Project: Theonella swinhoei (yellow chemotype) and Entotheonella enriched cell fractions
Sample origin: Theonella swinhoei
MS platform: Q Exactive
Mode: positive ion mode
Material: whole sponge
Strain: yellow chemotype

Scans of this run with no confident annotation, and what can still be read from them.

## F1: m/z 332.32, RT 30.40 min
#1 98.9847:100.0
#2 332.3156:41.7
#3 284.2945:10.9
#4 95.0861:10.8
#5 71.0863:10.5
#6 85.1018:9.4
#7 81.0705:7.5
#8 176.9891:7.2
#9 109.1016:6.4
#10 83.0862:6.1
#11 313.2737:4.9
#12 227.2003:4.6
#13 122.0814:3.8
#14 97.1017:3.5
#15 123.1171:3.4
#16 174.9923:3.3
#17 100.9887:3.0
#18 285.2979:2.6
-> Small ions: 109.1016 C8H13+, 95.0861 C7H11+, 85.1018 C6H13+, 81.0705 C6H9+, 71.0863 C5H11+.

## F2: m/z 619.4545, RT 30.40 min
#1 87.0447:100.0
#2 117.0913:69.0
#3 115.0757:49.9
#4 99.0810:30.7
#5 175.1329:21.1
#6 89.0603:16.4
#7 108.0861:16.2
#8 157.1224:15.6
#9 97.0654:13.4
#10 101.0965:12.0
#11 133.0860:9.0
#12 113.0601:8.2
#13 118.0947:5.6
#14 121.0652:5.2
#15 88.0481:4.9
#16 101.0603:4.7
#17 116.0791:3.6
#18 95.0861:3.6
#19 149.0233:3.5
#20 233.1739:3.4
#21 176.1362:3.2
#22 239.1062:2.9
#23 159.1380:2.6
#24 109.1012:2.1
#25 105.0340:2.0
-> Small ions: 117.0913 C6H13O2+, 115.0757 C6H11O2+, 99.0810 C6H11O+, 89.0603 C4H9O2+, 87.0447 C4H7O2+.

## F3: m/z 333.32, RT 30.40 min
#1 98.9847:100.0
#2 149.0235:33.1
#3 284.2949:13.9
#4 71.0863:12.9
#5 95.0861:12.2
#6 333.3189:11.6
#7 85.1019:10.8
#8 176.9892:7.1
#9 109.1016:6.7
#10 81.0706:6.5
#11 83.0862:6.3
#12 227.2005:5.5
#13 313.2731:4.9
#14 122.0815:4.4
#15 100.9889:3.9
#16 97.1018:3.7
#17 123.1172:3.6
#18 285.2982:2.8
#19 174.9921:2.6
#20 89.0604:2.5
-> Small ions: 109.1016 C8H13+, 95.0861 C7H11+, 85.1019 C6H13+, 81.0706 C6H9+, 71.0863 C5H11+.

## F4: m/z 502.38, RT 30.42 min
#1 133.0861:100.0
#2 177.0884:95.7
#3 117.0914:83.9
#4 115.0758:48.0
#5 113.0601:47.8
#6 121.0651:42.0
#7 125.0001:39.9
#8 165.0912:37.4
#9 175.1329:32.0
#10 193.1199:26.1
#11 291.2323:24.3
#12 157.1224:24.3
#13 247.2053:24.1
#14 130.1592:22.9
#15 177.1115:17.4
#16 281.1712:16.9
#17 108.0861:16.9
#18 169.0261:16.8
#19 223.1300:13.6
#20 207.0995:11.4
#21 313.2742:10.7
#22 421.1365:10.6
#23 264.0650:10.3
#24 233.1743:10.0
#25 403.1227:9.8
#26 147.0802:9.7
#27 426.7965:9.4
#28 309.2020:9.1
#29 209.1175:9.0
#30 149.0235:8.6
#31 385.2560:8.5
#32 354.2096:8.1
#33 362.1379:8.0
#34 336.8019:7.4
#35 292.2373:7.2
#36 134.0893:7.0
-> Small ions: 130.1592 C8H20N+, 121.0651 C8H9O+, 117.0914 C6H13O2+, 115.0758 C6H11O2+, 113.0601 C6H9O2+.

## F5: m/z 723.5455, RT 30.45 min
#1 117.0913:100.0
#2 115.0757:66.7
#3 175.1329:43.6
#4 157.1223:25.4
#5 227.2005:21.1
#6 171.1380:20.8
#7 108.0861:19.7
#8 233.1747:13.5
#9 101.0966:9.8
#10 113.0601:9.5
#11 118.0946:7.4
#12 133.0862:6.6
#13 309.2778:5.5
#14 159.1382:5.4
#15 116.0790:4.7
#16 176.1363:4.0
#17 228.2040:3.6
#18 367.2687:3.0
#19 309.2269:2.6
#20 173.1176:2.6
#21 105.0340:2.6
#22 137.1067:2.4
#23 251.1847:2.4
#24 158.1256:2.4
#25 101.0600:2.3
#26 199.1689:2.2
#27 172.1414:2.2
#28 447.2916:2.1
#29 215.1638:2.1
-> Small ions: 117.0913 C6H13O2+, 115.0757 C6H11O2+, 113.0601 C6H9O2+, 101.0966 C6H13O+.

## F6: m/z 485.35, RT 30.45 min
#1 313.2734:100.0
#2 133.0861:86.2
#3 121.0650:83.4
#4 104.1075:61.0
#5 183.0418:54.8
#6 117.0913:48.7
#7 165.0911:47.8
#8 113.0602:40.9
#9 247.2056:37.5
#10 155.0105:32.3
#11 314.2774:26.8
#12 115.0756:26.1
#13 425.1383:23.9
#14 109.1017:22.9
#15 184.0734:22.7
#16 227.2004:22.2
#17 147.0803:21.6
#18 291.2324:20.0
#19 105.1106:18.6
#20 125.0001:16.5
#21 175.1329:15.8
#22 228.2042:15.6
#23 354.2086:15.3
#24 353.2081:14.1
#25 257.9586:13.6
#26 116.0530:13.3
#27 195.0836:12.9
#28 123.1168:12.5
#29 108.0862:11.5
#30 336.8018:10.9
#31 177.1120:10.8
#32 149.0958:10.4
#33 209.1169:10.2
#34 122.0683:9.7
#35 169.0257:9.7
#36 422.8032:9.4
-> Small ions: 121.0650 C8H9O+, 117.0913 C6H13O2+, 115.0756 C6H11O2+, 113.0602 C6H9O2+, 104.1075 C5H14NO+.

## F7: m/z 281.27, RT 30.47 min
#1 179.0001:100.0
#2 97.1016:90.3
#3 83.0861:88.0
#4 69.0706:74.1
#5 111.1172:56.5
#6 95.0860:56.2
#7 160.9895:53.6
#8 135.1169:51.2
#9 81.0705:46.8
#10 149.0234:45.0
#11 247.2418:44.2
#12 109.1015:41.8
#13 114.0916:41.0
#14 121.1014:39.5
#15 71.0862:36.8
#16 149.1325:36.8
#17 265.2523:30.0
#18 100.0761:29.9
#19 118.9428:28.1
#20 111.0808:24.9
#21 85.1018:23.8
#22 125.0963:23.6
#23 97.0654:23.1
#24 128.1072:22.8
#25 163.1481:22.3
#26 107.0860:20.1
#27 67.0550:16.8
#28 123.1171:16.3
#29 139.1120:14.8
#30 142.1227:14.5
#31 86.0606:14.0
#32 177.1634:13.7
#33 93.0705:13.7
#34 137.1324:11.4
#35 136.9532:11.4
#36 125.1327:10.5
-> Small ions: 81.0705 C6H9+, 71.0862 C5H11+, 69.0706 C5H9+, 67.0550 C5H7+.

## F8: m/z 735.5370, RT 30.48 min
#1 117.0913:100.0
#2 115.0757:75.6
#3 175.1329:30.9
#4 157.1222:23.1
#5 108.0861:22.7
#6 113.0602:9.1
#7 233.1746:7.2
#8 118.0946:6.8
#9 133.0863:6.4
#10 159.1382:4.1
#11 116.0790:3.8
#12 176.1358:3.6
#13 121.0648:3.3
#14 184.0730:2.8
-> Small ions: 117.0913 C6H13O2+, 115.0757 C6H11O2+, 113.0602 C6H9O2+.

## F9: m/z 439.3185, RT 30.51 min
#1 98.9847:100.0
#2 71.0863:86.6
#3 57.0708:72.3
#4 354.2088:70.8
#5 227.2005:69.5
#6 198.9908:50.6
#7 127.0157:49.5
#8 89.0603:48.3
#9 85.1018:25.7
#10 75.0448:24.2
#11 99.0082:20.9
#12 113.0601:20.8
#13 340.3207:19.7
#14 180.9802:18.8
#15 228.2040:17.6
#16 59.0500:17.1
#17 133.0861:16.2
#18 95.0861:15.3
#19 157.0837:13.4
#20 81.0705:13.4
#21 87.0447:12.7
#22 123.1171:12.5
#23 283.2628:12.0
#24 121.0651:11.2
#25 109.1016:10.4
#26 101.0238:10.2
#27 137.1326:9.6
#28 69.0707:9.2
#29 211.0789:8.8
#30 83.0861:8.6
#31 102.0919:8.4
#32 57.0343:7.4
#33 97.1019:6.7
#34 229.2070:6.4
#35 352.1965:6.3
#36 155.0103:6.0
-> Small ions: 99.0082 C4H3O3+, 89.0603 C4H9O2+, 85.1018 C6H13+, 75.0448 C3H7O2+, 71.0863 C5H11+.

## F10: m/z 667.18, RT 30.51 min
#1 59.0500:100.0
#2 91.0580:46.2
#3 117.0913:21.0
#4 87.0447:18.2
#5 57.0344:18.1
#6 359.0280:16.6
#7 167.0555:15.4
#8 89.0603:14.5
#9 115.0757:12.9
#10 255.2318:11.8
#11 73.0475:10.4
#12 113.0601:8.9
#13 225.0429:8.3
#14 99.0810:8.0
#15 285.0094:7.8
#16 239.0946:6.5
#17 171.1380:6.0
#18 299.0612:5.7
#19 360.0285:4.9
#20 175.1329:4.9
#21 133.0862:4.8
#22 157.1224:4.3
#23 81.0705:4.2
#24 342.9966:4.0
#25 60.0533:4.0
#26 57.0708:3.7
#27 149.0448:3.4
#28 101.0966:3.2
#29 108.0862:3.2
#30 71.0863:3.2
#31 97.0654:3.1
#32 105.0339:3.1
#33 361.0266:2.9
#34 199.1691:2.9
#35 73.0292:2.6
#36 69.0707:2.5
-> Small ions: 117.0913 C6H13O2+, 115.0757 C6H11O2+, 89.0603 C4H9O2+, 87.0447 C4H7O2+, 59.0500 C3H7O+.

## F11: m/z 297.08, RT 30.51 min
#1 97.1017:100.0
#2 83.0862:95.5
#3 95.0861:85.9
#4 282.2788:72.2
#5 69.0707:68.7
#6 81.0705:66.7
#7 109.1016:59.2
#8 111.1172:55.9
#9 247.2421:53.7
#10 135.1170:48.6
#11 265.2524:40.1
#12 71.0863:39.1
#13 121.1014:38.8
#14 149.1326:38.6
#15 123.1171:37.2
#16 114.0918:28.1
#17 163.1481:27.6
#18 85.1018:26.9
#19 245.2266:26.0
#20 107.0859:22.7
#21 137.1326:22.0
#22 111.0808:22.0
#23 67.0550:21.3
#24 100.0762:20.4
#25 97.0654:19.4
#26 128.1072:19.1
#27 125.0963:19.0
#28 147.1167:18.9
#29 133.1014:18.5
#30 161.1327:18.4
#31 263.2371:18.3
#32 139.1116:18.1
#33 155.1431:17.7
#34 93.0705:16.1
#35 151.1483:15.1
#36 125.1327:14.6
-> Small ions: 97.1017 C7H13+, 95.0861 C7H11+, 83.0862 C6H11+, 81.0705 C6H9+, 69.0707 C5H9+.

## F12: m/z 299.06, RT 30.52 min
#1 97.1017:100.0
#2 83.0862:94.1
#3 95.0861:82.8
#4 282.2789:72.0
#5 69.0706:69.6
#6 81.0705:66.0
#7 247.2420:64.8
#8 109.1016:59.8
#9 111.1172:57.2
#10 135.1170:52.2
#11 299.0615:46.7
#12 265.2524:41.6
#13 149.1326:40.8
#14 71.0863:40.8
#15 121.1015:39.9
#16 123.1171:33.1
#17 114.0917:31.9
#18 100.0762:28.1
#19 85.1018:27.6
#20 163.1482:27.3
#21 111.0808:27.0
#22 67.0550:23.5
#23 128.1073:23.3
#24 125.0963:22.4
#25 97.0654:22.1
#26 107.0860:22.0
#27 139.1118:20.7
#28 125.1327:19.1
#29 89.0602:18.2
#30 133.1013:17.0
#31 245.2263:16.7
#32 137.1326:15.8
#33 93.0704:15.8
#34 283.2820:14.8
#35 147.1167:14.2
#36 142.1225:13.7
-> Small ions: 97.1017 C7H13+, 95.0861 C7H11+, 83.0862 C6H11+, 81.0705 C6H9+, 69.0706 C5H9+.

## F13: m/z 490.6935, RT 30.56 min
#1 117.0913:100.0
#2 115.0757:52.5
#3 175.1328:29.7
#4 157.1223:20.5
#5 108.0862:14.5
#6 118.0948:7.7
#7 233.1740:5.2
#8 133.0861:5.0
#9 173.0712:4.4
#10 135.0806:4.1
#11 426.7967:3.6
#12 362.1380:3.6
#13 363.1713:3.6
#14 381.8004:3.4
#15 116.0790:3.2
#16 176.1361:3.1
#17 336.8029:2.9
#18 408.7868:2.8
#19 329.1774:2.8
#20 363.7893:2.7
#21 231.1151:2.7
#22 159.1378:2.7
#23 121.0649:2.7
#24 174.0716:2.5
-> Small ions: 117.0913 C6H13O2+, 115.0757 C6H11O2+.

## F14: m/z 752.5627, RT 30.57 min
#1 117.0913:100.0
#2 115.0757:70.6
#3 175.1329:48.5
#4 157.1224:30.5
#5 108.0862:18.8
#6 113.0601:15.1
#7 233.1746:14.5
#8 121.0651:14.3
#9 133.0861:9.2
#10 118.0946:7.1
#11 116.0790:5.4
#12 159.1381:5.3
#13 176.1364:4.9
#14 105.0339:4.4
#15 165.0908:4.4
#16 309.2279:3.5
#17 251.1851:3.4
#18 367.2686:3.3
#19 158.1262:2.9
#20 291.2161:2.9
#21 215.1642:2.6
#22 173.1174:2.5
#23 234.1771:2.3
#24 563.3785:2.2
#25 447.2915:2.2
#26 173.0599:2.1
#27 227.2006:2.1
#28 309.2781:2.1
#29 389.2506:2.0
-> Small ions: 121.0651 C8H9O+, 117.0913 C6H13O2+, 115.0757 C6H11O2+, 113.0601 C6H9O2+.

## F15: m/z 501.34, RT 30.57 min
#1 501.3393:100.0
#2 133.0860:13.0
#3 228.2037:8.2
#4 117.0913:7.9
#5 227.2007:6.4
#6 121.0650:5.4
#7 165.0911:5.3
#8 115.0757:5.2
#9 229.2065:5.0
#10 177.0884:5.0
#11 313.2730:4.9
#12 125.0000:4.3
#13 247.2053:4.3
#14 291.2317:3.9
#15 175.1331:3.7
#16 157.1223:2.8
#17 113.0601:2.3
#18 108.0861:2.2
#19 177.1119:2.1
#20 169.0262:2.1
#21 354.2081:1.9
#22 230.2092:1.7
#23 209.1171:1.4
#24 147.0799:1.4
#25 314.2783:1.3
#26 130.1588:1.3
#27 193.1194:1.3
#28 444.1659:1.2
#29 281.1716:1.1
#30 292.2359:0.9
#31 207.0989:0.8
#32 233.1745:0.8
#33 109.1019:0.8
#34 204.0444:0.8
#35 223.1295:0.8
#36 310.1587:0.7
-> Small ions: 121.0650 C8H9O+, 117.0913 C6H13O2+, 115.0757 C6H11O2+, 113.0601 C6H9O2+, 109.1019 C8H13+.

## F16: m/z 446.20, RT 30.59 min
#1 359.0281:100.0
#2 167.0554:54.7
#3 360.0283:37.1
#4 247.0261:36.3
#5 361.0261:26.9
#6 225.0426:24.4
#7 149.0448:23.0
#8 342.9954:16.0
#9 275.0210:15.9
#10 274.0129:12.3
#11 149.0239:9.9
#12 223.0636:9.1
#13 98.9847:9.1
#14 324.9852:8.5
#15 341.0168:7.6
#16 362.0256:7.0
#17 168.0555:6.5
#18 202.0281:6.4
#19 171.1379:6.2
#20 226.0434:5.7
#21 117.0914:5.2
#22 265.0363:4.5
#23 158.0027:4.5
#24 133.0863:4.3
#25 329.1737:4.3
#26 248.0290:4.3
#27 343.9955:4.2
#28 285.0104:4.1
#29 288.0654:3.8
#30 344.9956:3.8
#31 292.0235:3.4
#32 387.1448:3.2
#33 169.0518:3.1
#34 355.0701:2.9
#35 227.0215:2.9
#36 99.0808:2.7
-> Reads as siloxane background ion.
